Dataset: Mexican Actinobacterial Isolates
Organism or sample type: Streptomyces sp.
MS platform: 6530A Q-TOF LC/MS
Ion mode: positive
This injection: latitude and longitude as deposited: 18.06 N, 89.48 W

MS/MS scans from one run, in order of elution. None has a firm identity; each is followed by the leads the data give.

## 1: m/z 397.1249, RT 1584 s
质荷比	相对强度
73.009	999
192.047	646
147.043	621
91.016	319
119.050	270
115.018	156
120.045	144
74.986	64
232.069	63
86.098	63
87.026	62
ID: Formula candidates: C18H25N2O4S2+ (92% of fragment height).

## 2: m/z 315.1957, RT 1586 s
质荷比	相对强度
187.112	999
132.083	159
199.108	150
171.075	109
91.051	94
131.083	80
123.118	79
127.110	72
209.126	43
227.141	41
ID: Likely formula C20H26O3 ([M+H]+, ion C20H27O3+). A better scan would help confirm this.
Chance of each structure for C20H26O3 [M+H]+: CC(C)c1ccc2c(c1)C(=O)CC1C(C)(C(=O)O)CCCC21C (35%); 12-Oxograndiflorenic acid, C=C1CC23CCC4C(C)(C(=O)O)CCCC4(C)C2=CC(=O)C1C3 (3%); other (62%)
Peak assignments: 123.118 C9H15+; 127.110 C8H15O+; 187.112 C13H15O+; 227.141 C16H19O+ loss of C4H8O2

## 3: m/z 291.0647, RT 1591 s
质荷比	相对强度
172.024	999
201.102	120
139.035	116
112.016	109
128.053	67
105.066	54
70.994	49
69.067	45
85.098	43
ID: Formula candidates: C10H15N2O6S+ (76% of fragment height).
